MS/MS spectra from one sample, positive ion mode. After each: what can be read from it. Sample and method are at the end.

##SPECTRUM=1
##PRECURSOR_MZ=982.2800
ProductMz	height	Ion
221.1399	6	C10H21O5+
267.1060	9
281.0641	66
282.1019	28
283.0601	18	C16H11O5+
299.0257	21	C8H11O12+
300.0389	6
325.0192	10	C13H9O10+
341.0020	26	C12H7NO11+•
342.0871	20
343.0967	15	C22H15O4+
355.0686	50	C18H13NO7+•
356.0967	23	C15H18NO9+
357.0228	31	C17H9O9+
415.0730	10	C13H19O15+
429.1014	100	C18H21O12+
430.0862	69
431.0824	67	C17H19O13+
503.1081	68
504.1439	56
505.1326	95	C24H25O12+
574.4795	10
922.2332	17
922.9759	10
923.9760	7
946.9009	6
963.9805	54
965.1159	52
Call: Tentative composition C43H52NO25+. A better scan would help confirm this. Elutes at 1485 s.

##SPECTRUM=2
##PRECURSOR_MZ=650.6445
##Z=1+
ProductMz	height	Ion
266.2851	17	C18H36N+
284.2957	35	C18H38NO+
302.3063	8	C18H40NO2+
366.3745	3
614.6252	7	C42H80NO+ loss of 2 H2O
632.6361	100	C42H82NO2+ loss of H2O
650.6466	6	C42H84NO3+ (precursor)
Call: Tentatively the lipid Cer 42:1;O2 (C42H83NO3, [M+H]+). Elutes at 1485 s.

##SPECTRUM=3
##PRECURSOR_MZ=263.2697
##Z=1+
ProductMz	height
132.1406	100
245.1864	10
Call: Tentative composition C14H35N2O2+. A better scan would help confirm this. Some main peaks are unassigned, so the spectrum may be mixed. Elutes at 1488 s.

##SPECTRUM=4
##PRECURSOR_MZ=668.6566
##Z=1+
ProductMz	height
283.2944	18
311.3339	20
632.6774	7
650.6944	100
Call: Likely inorganic or metal-containing ion. Elutes at 1496 s.

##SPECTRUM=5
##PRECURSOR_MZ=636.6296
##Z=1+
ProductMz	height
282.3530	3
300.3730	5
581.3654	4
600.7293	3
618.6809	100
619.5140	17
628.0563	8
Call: Tentative composition C41H82NO3+. Elutes at 1499 s.

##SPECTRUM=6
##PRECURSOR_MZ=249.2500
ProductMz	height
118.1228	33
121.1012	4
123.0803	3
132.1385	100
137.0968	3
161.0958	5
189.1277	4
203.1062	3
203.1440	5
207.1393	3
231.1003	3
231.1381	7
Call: Unassigned. Elutes at 1504 s.

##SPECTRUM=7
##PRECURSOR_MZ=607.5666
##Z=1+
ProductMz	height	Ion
95.0855	27	C7H11+
97.1011	14	C7H13+
109.1013	21	C8H13+
111.1169	8	C8H15+
123.1171	13	C9H15+
125.1327	2	C9H17+
137.1329	7	C10H17+
151.1483	3	C11H19+
165.1638	1	C12H21+
179.1799	1
193.1957	1
249.2583	3	C18H33+
267.2688	13	C18H35O+
495.2667	2
607.5671	100	C39H75O4+ (precursor)
Call: Composition C39H75O4+; not identified further. Likely class: Glycerolipids. Elutes at 1505 s.

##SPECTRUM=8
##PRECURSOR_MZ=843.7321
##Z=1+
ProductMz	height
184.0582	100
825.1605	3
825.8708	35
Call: Tentative composition C49H100N2O6P+. A better scan would help confirm this. Some main peaks are unassigned, so the spectrum may be mixed. Elutes at 1507 s.

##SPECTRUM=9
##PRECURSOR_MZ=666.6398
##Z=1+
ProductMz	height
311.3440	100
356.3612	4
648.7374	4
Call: Tentative composition C42H84NO4+. A better scan would help confirm this. Some main peaks are unassigned, so the spectrum may be mixed. Elutes at 1517 s.

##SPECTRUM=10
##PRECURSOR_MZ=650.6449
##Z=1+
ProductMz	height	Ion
300.2487	3
614.6462	3
632.6319	100	C42H82NO2+ loss of H2O
633.3331	5
Call: Ion C42H84NO3+, likely [M+H]+ of C42H83NO3; structure open. Likely class: Sphingolipids. A better scan would help confirm this. Elutes at 1520 s.

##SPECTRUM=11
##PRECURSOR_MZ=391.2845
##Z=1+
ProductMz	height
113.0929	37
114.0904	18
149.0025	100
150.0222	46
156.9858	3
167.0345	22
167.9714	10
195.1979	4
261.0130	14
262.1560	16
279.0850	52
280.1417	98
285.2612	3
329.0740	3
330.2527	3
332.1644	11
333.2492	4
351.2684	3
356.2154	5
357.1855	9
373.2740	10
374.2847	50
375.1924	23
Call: Tentative composition C24H39O4+. Some main peaks are unassigned, so the spectrum may be mixed. Elutes at 1526 s.

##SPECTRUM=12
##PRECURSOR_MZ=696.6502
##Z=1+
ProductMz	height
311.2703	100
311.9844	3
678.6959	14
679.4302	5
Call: Tentative composition C43H86NO5+. Elutes at 1530 s.

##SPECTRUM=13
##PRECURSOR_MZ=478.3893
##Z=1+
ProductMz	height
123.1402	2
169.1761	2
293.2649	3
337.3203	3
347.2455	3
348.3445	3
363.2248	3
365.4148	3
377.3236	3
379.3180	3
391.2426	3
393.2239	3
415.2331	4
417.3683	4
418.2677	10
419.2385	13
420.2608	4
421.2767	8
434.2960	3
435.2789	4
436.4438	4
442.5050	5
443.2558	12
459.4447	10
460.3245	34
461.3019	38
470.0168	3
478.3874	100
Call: Tentative composition C29H52NO4+. A better scan would help confirm this. Elutes at 1545 s.

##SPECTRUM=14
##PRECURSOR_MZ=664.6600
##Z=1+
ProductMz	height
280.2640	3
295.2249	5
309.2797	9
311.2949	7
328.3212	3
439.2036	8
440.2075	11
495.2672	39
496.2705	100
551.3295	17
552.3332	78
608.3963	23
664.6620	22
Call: Tentative composition C43H86NO3+. Some main peaks are unassigned, so the spectrum may be mixed. Elutes at 1545 s.

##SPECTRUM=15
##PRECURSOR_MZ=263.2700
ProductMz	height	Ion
104.9925	3
132.1386	100	C7H18NO+
Call: Tentative composition C14H35N2O2+. Elutes at 1560 s.

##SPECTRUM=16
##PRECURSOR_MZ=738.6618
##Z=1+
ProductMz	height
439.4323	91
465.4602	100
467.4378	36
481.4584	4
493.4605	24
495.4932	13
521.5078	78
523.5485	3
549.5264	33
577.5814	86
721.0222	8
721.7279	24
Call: Composition C45H88NO6+; not identified further. A better scan would help confirm this. Elutes at 1563 s.

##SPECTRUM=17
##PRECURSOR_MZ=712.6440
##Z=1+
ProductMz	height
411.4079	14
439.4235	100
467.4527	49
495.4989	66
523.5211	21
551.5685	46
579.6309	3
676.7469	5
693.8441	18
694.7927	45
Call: Tentative composition C43H86NO6+. Elutes at 1565 s.

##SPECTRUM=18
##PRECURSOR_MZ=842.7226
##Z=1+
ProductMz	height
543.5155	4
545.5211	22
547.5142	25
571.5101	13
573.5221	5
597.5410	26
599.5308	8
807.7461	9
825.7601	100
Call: Composition C53H96NO6+; not identified further. A better scan would help confirm this. Some main peaks are unassigned, so the spectrum may be mixed. Elutes at 1581 s.

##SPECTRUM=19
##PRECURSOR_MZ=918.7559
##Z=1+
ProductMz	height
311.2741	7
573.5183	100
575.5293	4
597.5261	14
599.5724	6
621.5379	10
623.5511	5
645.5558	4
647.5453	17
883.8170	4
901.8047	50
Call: Tentative composition C59H100NO6+. Some main peaks are unassigned, so the spectrum may be mixed. Elutes at 1592 s.

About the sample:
Source: Homo sapiens
MS platform: LTQ Velos ETD
Study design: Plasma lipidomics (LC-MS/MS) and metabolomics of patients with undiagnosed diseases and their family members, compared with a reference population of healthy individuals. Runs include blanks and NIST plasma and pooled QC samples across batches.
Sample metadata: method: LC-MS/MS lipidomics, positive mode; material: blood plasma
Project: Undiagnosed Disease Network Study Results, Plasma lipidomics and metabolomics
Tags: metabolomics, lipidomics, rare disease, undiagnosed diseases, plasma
